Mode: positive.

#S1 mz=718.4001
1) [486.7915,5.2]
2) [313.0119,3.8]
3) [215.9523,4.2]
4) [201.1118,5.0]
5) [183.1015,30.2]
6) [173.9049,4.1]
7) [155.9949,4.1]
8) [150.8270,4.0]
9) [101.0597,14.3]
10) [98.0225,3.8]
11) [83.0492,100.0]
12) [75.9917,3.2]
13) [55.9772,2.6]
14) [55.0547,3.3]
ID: Ion C35H60NO14+, likely [M+NH4]+ of C35H56O14; structure open. This ion alone may not settle the call. Observed at 443 s.
Assigned peaks: 83.0492 C5H7O+; 101.0597 C5H9O2+; 183.1015 C10H15O3+; 201.1118 C10H17O4+

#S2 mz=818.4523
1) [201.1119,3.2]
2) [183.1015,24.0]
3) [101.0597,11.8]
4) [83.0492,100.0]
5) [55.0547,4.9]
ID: Best ion formula, uncertain: C40H68NO16+. This ion alone may not settle the call. Observed at 463 s.
Assigned peaks: 55.0547 C4H7+; 83.0492 C5H7O+; 101.0597 C5H9O2+; 183.1015 C10H15O3+

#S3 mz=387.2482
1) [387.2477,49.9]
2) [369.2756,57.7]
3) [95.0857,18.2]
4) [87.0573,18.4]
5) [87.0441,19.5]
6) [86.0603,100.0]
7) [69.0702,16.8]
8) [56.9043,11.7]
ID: Fragments with one fitting formula: 95.0857 C7H11+, 87.0441 C4H7O2+, 86.0603 C4H8NO+, 69.0702 C5H9+. Observed at 438 s.

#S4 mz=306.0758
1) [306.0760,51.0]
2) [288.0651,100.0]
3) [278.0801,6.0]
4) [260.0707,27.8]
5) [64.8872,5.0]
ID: Ion C18H12NO4+, likely [M+H]+ of C18H11NO4; structure open. Observed at 278 s.
Assigned peaks: 260.0707 C17H10NO2+ (loss of CH2O2); 278.0801 C17H12NO3+ (loss of CO); 288.0651 C18H10NO3+ (loss of H2O); 306.0760 C18H12NO4+ (precursor)

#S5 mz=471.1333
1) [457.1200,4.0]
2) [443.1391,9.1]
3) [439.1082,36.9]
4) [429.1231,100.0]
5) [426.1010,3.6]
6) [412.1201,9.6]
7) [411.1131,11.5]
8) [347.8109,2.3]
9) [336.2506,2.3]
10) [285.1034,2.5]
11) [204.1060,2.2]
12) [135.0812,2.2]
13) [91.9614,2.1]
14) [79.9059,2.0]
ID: Neutral losses: CH4O to 439.1082, C2H2O to 429.1231, C2H4O2 to 411.1131. Observed at 333 s.

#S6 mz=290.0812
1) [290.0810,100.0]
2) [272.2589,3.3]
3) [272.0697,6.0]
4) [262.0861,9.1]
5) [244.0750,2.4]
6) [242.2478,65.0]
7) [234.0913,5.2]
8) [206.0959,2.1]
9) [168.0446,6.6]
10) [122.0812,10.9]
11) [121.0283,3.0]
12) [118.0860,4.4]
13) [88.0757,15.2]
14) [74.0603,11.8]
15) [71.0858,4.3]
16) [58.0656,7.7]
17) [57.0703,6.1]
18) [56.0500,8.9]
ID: Best ion formula, uncertain: C18H12NO3+. Observed at 308 s.

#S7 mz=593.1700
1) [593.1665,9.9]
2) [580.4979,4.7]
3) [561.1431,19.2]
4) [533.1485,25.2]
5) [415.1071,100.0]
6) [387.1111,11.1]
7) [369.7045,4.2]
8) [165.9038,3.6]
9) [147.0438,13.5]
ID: Best ion formula, uncertain: C37H25N2O6+. Observed at 358 s.
Assigned peaks: 147.0438 C9H7O2+; 387.1111 C23H17NO5+•; 415.1071 C27H15N2O3+; 533.1485 C35H21N2O4+ (loss of C2H4O2); 561.1431 C36H21N2O5+ (loss of CH4O); 593.1665 C37H25N2O6+ (precursor)

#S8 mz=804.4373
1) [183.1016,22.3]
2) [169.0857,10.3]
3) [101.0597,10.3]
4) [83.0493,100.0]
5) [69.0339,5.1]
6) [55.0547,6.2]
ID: Fragments with one fitting formula: 101.0597 C5H9O2+, 83.0493 C5H7O+, 69.0339 C4H5O+, 55.0547 C4H7+. Observed at 452 s.

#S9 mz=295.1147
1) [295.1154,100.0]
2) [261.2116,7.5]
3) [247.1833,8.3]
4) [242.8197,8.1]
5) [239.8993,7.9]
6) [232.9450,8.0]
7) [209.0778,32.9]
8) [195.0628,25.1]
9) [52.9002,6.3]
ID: Best ion formula, uncertain: C13H20NaO6+. Observed at 267 s.
Assigned peaks: 195.0628 C8H12NaO4+; 209.0778 C9H14NaO4+ (loss of C4H6O2); 295.1154 C13H20NaO6+ (precursor)

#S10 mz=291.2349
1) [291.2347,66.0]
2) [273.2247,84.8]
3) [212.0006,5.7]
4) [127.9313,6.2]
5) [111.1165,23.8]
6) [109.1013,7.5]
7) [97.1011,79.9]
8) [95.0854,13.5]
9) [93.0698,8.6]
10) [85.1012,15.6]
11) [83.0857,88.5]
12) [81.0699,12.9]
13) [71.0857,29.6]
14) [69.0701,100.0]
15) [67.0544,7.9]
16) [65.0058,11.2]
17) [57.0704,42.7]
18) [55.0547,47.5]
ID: Best ion formula, uncertain: C16H35O2S+. Observed at 337 s.
Assigned peaks: 55.0547 C4H7+; 57.0704 C4H9+; 65.0058 CH5OS+; 67.0544 C5H7+; 69.0701 C5H9+; 71.0857 C5H11+; 81.0699 C6H9+; 83.0857 C6H11+; 85.1012 C6H13+; 93.0698 C7H9+; 95.0854 C7H11+; 97.1011 C7H13+; 109.1013 C8H13+; 111.1165 C8H15+; 273.2247 C16H33OS+ (loss of H2O); 291.2347 C16H35O2S+ (precursor)

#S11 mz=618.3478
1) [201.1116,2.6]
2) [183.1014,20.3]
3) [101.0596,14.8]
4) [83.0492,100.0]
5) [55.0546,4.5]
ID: Ion C30H52NO12+, likely [M+NH4]+ of C30H48O12; structure open. This ion alone may not settle the call. Observed at 419 s.
Assigned peaks: 55.0546 C4H7+; 83.0492 C5H7O+; 101.0596 C5H9O2+; 183.1014 C10H15O3+

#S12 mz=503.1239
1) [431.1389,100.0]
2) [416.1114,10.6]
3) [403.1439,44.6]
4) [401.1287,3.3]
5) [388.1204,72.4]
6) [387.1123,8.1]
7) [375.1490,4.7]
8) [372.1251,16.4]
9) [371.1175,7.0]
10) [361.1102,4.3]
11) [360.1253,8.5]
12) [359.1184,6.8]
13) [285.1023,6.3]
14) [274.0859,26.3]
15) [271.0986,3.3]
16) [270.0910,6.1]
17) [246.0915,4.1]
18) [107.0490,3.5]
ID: Candidate ion formulas, none certain: C30H19N2O6+ (score 0.35, explains 98%). Observed at 325 s.

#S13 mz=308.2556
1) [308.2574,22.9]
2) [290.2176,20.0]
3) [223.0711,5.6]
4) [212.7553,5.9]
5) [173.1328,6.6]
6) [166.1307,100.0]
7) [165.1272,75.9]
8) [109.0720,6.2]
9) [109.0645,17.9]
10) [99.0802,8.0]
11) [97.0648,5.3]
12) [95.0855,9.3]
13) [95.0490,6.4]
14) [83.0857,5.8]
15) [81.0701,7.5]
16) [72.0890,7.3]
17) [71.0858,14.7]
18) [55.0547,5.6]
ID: Fragments with one fitting formula: 99.0802 C6H11O+, 97.0648 C6H9O+, 95.0855 C7H11+, 95.0490 C6H7O+, 83.0857 C6H11+, 81.0701 C6H9+, 71.0858 C5H11+, 55.0547 C4H7+. Observed at 366 s.

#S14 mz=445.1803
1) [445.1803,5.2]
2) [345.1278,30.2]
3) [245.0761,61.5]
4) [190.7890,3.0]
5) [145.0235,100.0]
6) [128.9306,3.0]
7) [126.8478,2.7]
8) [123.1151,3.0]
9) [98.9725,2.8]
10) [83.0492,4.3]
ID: Unknown. Observed at 358 s.

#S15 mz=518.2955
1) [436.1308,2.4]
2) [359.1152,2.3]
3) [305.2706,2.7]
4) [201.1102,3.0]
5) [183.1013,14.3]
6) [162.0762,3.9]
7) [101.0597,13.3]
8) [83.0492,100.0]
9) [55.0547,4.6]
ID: Best ion formula, uncertain: C25H44NO10+. Observed at 392 s.
Ranked candidates for C25H40O10 [M+NH4]+: 0.14 CCC1CC(=O)OC(CC)CC(=O)OC(CC)CC(=O)OC(CC)CC(=O)OC(CC)CC(=O)O1; 0.86 something else
Assigned peaks: 55.0547 C4H7+; 83.0492 C5H7O+; 101.0597 C5H9O2+; 183.1013 C10H15O3+

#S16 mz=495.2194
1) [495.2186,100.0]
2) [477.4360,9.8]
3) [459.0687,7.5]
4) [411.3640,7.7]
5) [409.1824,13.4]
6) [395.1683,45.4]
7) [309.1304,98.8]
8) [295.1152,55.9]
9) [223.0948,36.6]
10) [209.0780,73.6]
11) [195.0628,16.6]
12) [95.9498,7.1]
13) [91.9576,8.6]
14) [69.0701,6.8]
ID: Best ion formula, uncertain: C23H36NaO10+. Observed at 359 s.
Assigned peaks: 69.0701 C5H9+; 195.0628 C8H12NaO4+; 209.0780 C9H14NaO4+; 223.0948 C10H16NaO4+; 295.1152 C13H20NaO6+; 309.1304 C14H22NaO6+; 395.1683 C18H28NaO8+; 409.1824 C19H30NaO8+ (loss of C4H6O2); 495.2186 C23H36NaO10+ (precursor)

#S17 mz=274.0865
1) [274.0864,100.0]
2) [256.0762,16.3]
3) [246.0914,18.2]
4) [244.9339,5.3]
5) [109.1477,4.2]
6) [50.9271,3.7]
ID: Ion C18H12NO2+, likely [M+H]+ of C18H11NO2; structure open. Observed at 228 s.
Ranked candidates for C18H11NO2 [M+H]+: 0.47 Quinoline Yellow SS, O=C1c2ccccc2C(=O)C1c1ccc2ccccc2n1; 0.09 1H-Inden-1-one, 3-hydroxy-2-(2-quinolinyl)-, O=C1C(c2ccc3ccccc3n2)=C(O)c2ccccc21; 0.04 2-amino-3-(2-phenylethynyl)naphthalene-1,4-dione, NC1=C(C#Cc2ccccc2)C(=O)c2ccccc2C1=O; 0.40 something else
Assigned peaks: 246.0914 C17H12NO+ (loss of CO); 256.0762 C18H10NO+ (loss of H2O); 274.0864 C18H12NO2+ (precursor)

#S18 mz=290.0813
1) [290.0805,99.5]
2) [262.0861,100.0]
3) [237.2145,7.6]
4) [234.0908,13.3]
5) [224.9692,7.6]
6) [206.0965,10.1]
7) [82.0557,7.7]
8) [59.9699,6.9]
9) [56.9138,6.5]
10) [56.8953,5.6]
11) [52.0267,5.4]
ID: Best ion formula, uncertain: C18H12NO3+. Observed at 262 s.
Assigned peaks: 206.0965 C15H12N+ (loss of C3O3); 234.0908 C16H12NO+ (loss of C2O2); 262.0861 C17H12NO2+ (loss of CO); 290.0805 C18H12NO3+ (precursor)

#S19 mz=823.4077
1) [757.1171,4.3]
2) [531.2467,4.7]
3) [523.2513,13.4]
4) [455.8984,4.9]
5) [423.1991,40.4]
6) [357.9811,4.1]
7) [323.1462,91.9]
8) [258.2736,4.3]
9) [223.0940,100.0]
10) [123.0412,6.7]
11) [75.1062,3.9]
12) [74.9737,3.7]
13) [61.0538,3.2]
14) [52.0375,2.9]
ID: Best ion formula, uncertain: C40H64NaO16+. Observed at 463 s.
Assigned peaks: 123.0412 C5H8NaO2+; 223.0940 C10H16NaO4+; 323.1462 C15H24NaO6+; 423.1991 C20H32NaO8+; 523.2513 C25H40NaO10+

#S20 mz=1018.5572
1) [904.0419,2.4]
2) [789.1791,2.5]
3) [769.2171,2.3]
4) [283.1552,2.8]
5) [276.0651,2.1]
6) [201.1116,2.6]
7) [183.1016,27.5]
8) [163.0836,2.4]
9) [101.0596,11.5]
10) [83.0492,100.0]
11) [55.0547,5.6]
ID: Best ion formula, uncertain: C50H84NO20+. Observed at 496 s.
Assigned peaks: 55.0547 C4H7+; 83.0492 C5H7O+; 101.0596 C5H9O2+; 183.1016 C10H15O3+

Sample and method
Source given for the study: environmental samples
Instrument: Q Exactive
This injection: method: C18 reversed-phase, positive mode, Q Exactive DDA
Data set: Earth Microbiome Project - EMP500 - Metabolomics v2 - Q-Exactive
